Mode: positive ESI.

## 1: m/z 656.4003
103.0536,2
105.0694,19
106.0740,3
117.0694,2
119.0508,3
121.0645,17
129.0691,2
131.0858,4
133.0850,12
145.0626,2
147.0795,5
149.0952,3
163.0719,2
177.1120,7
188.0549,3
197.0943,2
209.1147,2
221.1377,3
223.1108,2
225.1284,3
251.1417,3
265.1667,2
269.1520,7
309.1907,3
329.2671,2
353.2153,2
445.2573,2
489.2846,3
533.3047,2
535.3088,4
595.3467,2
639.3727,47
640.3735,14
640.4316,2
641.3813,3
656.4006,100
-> Losses from the precursor: NH3 to 639.3727. Small ions: 131.0858 C10H11+, 105.0694 C8H9+. Elutes at 228 s.

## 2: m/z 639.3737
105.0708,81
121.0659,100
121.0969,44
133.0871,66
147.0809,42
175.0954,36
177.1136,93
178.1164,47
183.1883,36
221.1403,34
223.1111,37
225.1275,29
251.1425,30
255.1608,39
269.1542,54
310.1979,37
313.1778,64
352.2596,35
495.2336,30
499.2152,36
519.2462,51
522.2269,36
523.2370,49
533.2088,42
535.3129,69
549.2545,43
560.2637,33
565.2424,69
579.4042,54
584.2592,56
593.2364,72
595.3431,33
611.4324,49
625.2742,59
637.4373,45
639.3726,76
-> Small ions: 121.0969 C4H13N2O2+, 105.0708 C8H9+. Elutes at 230 s.

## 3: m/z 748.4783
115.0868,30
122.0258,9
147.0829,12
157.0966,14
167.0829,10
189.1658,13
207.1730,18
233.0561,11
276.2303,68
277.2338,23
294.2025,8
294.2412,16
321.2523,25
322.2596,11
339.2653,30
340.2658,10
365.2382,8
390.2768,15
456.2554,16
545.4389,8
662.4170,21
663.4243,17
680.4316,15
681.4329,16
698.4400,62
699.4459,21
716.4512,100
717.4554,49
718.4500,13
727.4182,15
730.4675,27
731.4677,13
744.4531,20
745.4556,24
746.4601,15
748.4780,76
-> Losses from the precursor: H2O to 730.4675, CH4O to 716.4512. Small ions: 115.0868 C5H11N2O+. Elutes at 233 s.

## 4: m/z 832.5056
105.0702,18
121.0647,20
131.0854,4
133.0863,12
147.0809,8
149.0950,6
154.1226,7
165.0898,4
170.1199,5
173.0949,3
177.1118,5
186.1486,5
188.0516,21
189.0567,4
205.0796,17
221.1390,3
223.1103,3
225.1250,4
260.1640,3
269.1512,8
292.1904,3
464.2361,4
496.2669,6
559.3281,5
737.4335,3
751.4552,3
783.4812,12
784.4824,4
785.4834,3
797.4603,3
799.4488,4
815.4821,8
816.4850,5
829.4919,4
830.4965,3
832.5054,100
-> Best ion formula, uncertain: C42H74NO15+. A better scan would help confirm this. (p = 0.87). Elutes at 227 s.
Assigned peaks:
  m/z 105.0702 C8H9+
  m/z 121.0647 C8H9O+
  m/z 131.0854 C10H11+
  m/z 133.0863 C6H13O3+
  m/z 147.0809 C10H11O+
  m/z 149.0950 C10H13O+
  m/z 154.1226 C9H16NO+
  m/z 165.0898 C10H13O2+
  m/z 173.0949 C12H13O+
  m/z 177.1118 C8H17O4+
  m/z 186.1486 C10H20NO2+
  m/z 221.1390 C10H21O5+
  m/z 223.1103 C16H15O+
  m/z 260.1640 C16H22NO2+
  m/z 292.1904 C17H26NO3+
  m/z 464.2361 C17H38NO13+
  m/z 496.2669 C26H40O9+•
  m/z 737.4335 C36H65O15+ loss of C6H9N
  m/z 783.4812 C41H69NO13+•
  m/z 815.4821 C42H71O15+ loss of NH3
  m/z 816.4850 C42H72O15+•
  m/z 832.5054 precursor

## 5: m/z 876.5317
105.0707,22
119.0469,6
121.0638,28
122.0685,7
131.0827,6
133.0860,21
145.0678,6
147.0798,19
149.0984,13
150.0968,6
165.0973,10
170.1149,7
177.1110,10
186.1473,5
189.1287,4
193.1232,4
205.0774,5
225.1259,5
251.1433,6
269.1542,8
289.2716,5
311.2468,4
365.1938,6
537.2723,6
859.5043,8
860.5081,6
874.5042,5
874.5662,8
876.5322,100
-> Best ion formula, uncertain: C44H78NO16+. A better scan would help confirm this. (p = 0.69). Elutes at 227 s.
Assigned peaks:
  m/z 105.0707 C8H9+
  m/z 121.0638 C8H9O+
  m/z 133.0860 C6H13O3+
  m/z 147.0798 C10H11O+
  m/z 177.1110 C8H17O4+
  m/z 193.1232 C12H17O2+
  m/z 225.1259 C16H17O+
  m/z 251.1433 C18H19O+
  m/z 269.1542 C18H21O2+
  m/z 289.2716 C17H37O3+
  m/z 365.1938 C20H29O6+
  m/z 537.2723 C21H45O15+
  m/z 859.5043 C44H75O16+ loss of NH3
  m/z 860.5081 C44H76O16+•
  m/z 876.5322 precursor

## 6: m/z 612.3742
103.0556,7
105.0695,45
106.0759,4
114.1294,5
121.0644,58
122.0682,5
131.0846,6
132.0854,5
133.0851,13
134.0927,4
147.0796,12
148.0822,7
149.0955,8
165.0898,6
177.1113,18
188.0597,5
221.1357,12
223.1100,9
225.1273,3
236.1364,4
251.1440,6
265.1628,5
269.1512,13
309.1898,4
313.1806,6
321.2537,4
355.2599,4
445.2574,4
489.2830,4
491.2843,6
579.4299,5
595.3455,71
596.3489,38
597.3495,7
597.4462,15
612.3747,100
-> Losses from the precursor: NH3 to 595.3455. Small ions: 105.0695 C8H9+. Elutes at 230 s.

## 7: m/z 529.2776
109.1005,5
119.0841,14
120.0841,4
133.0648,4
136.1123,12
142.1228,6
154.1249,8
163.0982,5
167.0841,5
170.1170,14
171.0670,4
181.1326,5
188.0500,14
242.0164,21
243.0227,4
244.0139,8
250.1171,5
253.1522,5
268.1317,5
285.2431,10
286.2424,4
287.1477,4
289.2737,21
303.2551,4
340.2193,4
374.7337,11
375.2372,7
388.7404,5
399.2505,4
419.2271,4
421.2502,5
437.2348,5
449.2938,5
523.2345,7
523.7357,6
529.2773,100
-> Small ions: 136.1123 C9H14N+, 109.1005 C8H13+. Elutes at 232 s.

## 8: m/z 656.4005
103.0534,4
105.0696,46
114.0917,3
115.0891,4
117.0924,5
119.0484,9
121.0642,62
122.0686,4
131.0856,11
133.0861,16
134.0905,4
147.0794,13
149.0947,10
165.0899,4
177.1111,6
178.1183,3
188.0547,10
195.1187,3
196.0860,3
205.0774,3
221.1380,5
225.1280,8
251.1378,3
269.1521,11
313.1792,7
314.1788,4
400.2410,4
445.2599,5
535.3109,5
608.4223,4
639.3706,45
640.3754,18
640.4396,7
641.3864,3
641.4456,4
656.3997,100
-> Losses from the precursor: NH3 to 639.3706. Small ions: 131.0856 C10H11+, 114.0917 C6H12NO+, 105.0696 C8H9+, 103.0534 C8H7+. Elutes at 230 s.

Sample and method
Organism or sample type: Cyanobacteria
Instrument: maXis
Study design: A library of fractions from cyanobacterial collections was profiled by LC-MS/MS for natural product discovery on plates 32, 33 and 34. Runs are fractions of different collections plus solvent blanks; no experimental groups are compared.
Title: Cyanobacteria Plate 32 33 34
